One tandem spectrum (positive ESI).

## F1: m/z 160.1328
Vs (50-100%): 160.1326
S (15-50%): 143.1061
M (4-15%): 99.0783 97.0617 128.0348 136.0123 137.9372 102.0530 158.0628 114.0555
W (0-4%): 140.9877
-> Best ion formula, uncertain: C8H18NO2+. Eluted at 2.2 min.
